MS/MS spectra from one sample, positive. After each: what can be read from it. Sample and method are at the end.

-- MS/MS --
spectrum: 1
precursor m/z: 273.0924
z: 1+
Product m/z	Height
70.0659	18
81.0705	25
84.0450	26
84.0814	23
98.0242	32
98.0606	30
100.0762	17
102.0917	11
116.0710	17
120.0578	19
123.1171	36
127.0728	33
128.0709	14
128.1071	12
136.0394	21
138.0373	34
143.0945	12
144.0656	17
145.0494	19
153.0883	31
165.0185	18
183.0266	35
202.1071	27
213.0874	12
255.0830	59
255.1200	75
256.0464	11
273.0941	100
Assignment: Mass differences fit H2O to 255.0830. Fragments with one fitting formula: 128.0709 C6H10NO2+, 123.1171 C9H15+, 116.0710 C5H10NO2+, 102.0917 C5H12NO+, 100.0762 C5H10NO+, 98.0606 C5H8NO+, 98.0242 C4H4NO2+, 84.0814 C5H10N+, 84.0450 C4H6NO+, 81.0705 C6H9+, 70.0659 C4H8N+. Possible markers: 84.0814 (lysine or pipecolate immonium), 84.0450 (glutamate or glutamine fragment), 70.0659 (proline immonium). No confident formula. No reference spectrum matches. It comes off at 490 s.

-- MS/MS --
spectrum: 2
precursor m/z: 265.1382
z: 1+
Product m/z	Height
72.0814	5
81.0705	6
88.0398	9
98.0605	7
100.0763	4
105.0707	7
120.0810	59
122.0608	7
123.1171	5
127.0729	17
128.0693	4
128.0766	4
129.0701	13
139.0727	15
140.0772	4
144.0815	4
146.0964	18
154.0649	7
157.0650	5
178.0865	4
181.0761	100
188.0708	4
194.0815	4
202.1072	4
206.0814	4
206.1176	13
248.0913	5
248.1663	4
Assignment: Fragments with one fitting formula: 146.0964 C10H12N+, 129.0701 C10H9+, 123.1171 C9H15+, 122.0608 C7H8NO+, 120.0810 C8H10N+, 105.0707 C8H9+, 98.0605 C5H8NO+, 88.0398 C3H6NO2+, 81.0705 C6H9+. Possible markers: 120.0810 (phenylalanine immonium). No confident formula. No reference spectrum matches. It comes off at 493 s.

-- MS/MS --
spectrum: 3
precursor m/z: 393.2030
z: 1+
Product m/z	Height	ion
70.0658	13	C4H8N+
72.0814	10	C4H10N+
81.0705	19	C6H9+
84.0450	13	C4H6NO+
84.0814	17	C5H10N+
86.0970	55	C5H12N+
87.1002	14
99.0445	14	C5H7O2+
102.0919	33	C5H12NO+
108.0811	9	C7H10N+
120.0810	52	C8H10N+
121.0844	28
123.1171	14	C9H15+
126.0915	44	C7H12NO+
145.0497	9	C6H9O4+
154.0862	100	C8H12NO2+
156.1388	12	C9H18NO+
168.1021	9	C9H14NO2+
170.1540	45	C10H20NO+
186.1125	47	C9H16NO3+
188.0818	21
202.1068	13
232.0718	12
234.1686	23
259.0826	91
301.1550	8	C17H21N2O3+ (C3H8O3 lost)
375.1903	20
393.2077	30	C20H29N2O6+ precursor
Assignment: Likely formula C20H28N2O6 ([M+H]+, ion C20H29N2O6+). Confidence 0.76. It comes off at 508 s.

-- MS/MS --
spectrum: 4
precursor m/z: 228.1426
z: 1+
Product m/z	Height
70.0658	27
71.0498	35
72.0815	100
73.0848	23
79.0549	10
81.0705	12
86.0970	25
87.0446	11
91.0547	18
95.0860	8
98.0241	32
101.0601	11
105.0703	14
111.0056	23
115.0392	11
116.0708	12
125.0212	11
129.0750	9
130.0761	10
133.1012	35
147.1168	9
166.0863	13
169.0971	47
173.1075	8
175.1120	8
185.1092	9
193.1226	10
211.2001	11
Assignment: Fragments with one fitting formula: 95.0860 C7H11+, 86.0970 C5H12N+, 81.0705 C6H9+, 79.0549 C6H7+, 72.0815 C4H10N+, 71.0498 C4H7O+, 70.0658 C4H8N+. Possible markers: 86.0970 (leucine or isoleucine immonium), 70.0658 (proline immonium). No confident formula. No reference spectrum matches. It comes off at 515 s.

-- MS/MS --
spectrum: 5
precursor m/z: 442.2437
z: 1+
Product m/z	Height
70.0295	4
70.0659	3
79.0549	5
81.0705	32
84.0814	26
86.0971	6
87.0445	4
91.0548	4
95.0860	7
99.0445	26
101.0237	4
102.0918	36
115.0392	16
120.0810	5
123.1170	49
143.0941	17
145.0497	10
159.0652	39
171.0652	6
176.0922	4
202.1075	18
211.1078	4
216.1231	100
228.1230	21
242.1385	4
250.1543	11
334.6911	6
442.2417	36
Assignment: Tentative formulas, best first: C22H36NO8+ 0.84. Under C22H36NO8+: peaks explained: 242.1385 C12H20NO4+, 228.1230 C11H18NO4+, 216.1231 C10H18NO4+, 202.1075 C9H16NO4+, 176.0922 C7H14NO4+, 171.0652 C8H11O4+, 159.0652 C7H11O4+, 145.0497 C6H9O4+, 123.1170 C9H15+, 115.0392 C5H7O3+, 99.0445 C5H7O2+, 95.0860 C7H11+, 81.0705 C6H9+, 79.0549 C6H7+. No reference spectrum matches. It comes off at 515 s.

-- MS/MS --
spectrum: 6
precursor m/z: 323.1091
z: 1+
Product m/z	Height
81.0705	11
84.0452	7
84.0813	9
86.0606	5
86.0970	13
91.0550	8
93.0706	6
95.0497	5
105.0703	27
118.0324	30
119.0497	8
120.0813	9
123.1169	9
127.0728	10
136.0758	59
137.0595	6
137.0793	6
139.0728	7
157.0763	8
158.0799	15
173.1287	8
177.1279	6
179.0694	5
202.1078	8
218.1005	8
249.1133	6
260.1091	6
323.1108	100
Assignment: Fragments with one fitting formula: 123.1169 C9H15+, 120.0813 C8H10N+, 105.0703 C8H9+, 95.0497 C6H7O+, 93.0706 C7H9+, 91.0550 C7H7+, 86.0970 C5H12N+, 86.0606 C4H8NO+, 84.0813 C5H10N+, 84.0452 C4H6NO+, 81.0705 C6H9+. Possible markers: 120.0813 (phenylalanine immonium), 86.0970 (leucine or isoleucine immonium). Tentative formulas, best first: C12H23N2O4S2+ 0.08. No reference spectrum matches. It comes off at 521 s.

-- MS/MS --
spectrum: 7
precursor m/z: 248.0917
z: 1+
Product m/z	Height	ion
85.0516	9
91.0548	16	C7H7+ (C6H7NO4 lost)
95.0497	100	C6H7O+ (C7H7NO3 lost)
105.0703	16	C8H9+ (C5H5NO4 lost)
113.0601	42	C6H9O2+ (C7H5NO2 lost)
114.0552	18	C5H8NO2+ (C8H6O2 lost)
119.0494	18	C8H7O+ (C5H7NO3 lost)
119.0859	7	C9H11+ (C4H3NO4 lost)
120.0551	11
123.0442	16	C7H7O2+ (C6H7NO2 lost)
124.0477	11
130.0653	8	C9H8N+ (C4H6O4 lost)
133.0650	16	C9H9O+ (C4H5NO3 lost)
143.0856	7	C11H11+ (C2H3NO4 lost)
148.0479	7
148.0757	30	C9H10NO+ (C4H4O3 lost)
163.0499	7
166.0580	10
177.0887	11
189.0536	7
191.0679	36
201.0736	7
202.0866	8	C12H12NO2+ (CH2O2 lost)
203.0589	28	C11H9NO3+•
203.0902	94
205.0833	7
221.0696	14	C11H11NO4+•
234.1150	13
Assignment: Tentative composition C13H14NO4+. Confidence 0.82. It comes off at 528 s.

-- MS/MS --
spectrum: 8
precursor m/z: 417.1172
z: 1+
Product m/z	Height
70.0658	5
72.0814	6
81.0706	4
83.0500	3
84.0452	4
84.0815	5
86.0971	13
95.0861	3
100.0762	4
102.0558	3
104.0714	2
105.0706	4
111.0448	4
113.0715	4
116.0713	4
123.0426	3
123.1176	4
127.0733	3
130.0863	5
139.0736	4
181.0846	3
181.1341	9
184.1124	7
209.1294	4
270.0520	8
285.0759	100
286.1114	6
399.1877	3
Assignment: Mass differences fit C5H8O4 to 285.0759. Fragments with one fitting formula: 130.0863 C6H12NO2+, 86.0971 C5H12N+, 84.0815 C5H10N+, 72.0814 C4H10N+, 70.0658 C4H8N+. No confident formula. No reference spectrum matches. It comes off at 530 s.

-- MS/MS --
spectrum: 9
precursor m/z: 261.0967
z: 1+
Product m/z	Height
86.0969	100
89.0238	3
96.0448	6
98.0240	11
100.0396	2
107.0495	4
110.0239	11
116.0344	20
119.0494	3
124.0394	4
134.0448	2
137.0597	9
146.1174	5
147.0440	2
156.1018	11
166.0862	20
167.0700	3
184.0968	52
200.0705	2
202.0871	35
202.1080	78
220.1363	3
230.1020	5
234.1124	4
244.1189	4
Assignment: Fragments with one fitting formula: 116.0344 C4H6NO3+, 110.0239 C5H4NO2+, 98.0240 C4H4NO2+, 96.0448 C5H6NO+, 86.0969 C5H12N+. Possible markers: 86.0969 (leucine or isoleucine immonium). No confident formula. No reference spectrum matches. It comes off at 544 s.

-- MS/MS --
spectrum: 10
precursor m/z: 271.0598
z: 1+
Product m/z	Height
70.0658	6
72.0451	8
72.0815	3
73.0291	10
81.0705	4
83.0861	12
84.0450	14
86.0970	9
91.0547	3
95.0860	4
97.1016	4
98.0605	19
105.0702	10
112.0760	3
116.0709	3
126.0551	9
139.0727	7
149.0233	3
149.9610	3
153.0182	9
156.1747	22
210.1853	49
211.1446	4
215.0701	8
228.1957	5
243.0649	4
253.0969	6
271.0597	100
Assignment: Fragments with one fitting formula: 126.0551 C6H8NO2+, 116.0709 C5H10NO2+, 112.0760 C6H10NO+, 105.0702 C8H9+, 98.0605 C5H8NO+, 91.0547 C7H7+, 86.0970 C5H12N+, 84.0450 C4H6NO+, 83.0861 C6H11+, 81.0705 C6H9+, 73.0291 C3H5O2+, 72.0815 C4H10N+, 72.0451 C3H6NO+, 70.0658 C4H8N+. Possible markers: 86.0970 (leucine or isoleucine immonium), 84.0450 (glutamate or glutamine fragment). No confident formula. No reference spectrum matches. It comes off at 546 s.

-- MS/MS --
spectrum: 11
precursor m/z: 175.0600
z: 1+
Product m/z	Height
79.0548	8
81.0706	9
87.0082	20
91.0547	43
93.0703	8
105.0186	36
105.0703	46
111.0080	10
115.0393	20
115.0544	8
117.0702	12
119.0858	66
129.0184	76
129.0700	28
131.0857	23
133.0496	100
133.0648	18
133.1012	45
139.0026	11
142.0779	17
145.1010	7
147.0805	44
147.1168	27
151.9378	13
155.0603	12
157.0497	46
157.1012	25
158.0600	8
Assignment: Likely formula C7H10O5 ([M+H]+, ion C7H11O5+). It comes off at 558 s.

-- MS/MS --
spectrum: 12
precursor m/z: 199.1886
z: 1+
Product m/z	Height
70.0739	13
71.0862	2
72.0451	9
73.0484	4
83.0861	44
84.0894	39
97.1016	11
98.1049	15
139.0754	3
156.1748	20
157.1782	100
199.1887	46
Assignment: The ion is C12H24NO+. The selected precursor is its M+1 isotope peak. It comes off at 564 s.

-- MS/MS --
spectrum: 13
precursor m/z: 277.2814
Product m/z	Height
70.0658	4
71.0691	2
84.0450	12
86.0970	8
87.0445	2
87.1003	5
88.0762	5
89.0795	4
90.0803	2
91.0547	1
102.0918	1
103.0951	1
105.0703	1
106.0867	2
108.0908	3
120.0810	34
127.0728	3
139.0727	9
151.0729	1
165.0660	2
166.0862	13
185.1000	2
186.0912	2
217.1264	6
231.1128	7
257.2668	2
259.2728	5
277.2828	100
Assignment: Fragments with one fitting formula: 70.0658 C4H8N+. No confident formula. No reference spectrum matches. It comes off at 564 s.

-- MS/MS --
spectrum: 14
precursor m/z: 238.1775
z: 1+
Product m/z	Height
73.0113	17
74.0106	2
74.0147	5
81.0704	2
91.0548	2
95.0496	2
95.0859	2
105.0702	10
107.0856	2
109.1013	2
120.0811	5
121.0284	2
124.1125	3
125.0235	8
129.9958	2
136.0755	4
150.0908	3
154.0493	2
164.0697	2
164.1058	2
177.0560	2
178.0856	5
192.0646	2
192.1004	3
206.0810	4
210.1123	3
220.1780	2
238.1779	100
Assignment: The ion is C12H25NNaO2+. Another ion of the same compound would help confirm this. It comes off at 567 s.

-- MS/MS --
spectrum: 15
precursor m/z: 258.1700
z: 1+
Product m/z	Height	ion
72.0815	20	C4H10N+ (C9H14O4 lost)
84.0450	17	C4H6NO+ (C9H18O3 lost)
85.0290	14	C4H5O2+ (C9H19NO2 lost)
86.0970	68	C5H12N+ (C8H12O4 lost)
87.0446	22	C4H7O2+ (C9H17NO2 lost)
100.0398	30	C4H6NO2+ (C9H18O2 lost)
101.0236	7	C4H5O3+ (C9H19NO lost)
102.0554	19	C4H8NO2+ (C9H16O2 lost)
103.0394	17	C4H7O3+ (C9H17NO lost)
115.0392	100	C5H7O3+ (C8H17NO lost)
130.0501	12	C5H8NO3+ (C8H16O lost)
131.0538	8
142.0627	7
146.1173	7	C7H16NO2+ (C6H8O2 lost)
154.0862	32	C8H12NO2+ (C5H12O2 lost)
168.0810	8
168.1020	19	C9H14NO2+ (C4H10O2 lost)
172.0970	11	C8H14NO3+ (C5H10O lost)
182.0813	24
186.0917	18
200.0713	7
200.0920	20	C9H14NO4+ (C4H10 lost)
200.1280	21	C10H18NO3+ (C3H6O lost)
214.1076	35	C10H16NO4+ (C3H8 lost)
219.0651	11
228.1227	11	C11H18NO4+ (C2H6 lost)
242.0799	9
245.1200	12
Assignment: Tentative composition C13H24NO4+. Confidence 0.64. It comes off at 579 s.

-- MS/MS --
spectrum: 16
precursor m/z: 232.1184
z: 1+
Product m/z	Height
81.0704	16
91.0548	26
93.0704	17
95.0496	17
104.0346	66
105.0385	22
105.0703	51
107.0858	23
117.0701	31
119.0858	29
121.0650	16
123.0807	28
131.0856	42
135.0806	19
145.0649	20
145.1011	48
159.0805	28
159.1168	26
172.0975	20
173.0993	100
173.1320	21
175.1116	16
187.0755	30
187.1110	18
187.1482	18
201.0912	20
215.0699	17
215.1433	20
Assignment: Mass differences fit C2H4O2 to 172.0975. Fragments with one fitting formula: 172.0975 C8H14NO3+, 123.0807 C8H11O+, 104.0346 C3H6NO3+, 95.0496 C6H7O+, 93.0704 C7H9+, 81.0704 C6H9+. No confident formula. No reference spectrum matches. It comes off at 582 s.

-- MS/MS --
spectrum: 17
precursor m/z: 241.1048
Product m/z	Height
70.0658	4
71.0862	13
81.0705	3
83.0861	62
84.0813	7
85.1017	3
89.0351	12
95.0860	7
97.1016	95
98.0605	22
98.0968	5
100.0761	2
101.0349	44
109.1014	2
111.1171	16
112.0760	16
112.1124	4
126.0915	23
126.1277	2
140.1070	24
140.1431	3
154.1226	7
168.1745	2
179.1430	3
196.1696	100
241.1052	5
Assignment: Tentative composition C10H18NaO5+. Another ion of the same compound would help confirm this. It comes off at 582 s.

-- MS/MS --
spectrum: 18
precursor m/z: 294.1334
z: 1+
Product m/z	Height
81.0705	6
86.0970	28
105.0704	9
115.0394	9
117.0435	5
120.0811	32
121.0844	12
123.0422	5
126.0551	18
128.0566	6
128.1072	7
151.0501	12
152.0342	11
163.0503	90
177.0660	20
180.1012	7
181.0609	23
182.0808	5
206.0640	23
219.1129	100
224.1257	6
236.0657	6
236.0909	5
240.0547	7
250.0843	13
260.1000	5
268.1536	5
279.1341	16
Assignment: Fragments with one fitting formula: 128.1072 C7H14NO+, 126.0551 C6H8NO2+, 120.0811 C8H10N+, 115.0394 C5H7O3+, 105.0704 C8H9+, 86.0970 C5H12N+, 81.0705 C6H9+. Possible markers: 120.0811 (phenylalanine immonium), 86.0970 (leucine or isoleucine immonium). No confident formula. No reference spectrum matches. It comes off at 585 s.

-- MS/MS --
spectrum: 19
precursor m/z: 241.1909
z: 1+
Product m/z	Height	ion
70.0658	5	C4H8N+ (C9H17NO2 lost)
71.0862	15	C5H11+ (C8H14N2O2 lost)
81.0705	3
83.0861	67	C6H11+ (C7H14N2O2 lost)
84.0814	7	C5H10N+ (C8H15NO2 lost)
85.1018	3
89.0351	12	C2H5N2O2+ (C11H20 lost)
95.0860	7	C7H11+ (C6H14N2O2 lost)
97.1016	100	C7H13+ (C6H12N2O2 lost)
98.0605	26	C5H8NO+ (C8H17NO lost)
98.0968	4	C6H12N+ (C7H13NO2 lost)
100.0762	2
101.0350	43	C3H5N2O2+ (C10H20 lost)
109.1015	2
111.1171	19	C8H15+ (C5H10N2O2 lost)
112.0760	16	C6H10NO+ (C7H15NO lost)
112.1124	3
126.0915	21	C7H12NO+ (C6H13NO lost)
126.1279	2
140.1070	22	C8H14NO+ (C5H11NO lost)
140.1434	3
154.1226	7	C9H16NO+ (C4H9NO lost)
168.1745	3
179.1430	4	C12H19O+ (CH6N2O lost)
196.1696	97	C12H22NO+ (CH3NO lost)
241.1910	22	C13H25N2O2+ precursor
Assignment: Likely formula C13H24N2O2 ([M+H]+, ion C13H25N2O2+). Confidence 0.85. It comes off at 587 s.
Ranked candidates for C13H24N2O2 [M+H]+: C=CCCCCCCCCCNC(=O)C(N)=O (in silico) (0.11); not listed (0.89)

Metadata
Species named by the depositors: Streptomyces
MS platform: Q Exactive
Extract: methanol
Study: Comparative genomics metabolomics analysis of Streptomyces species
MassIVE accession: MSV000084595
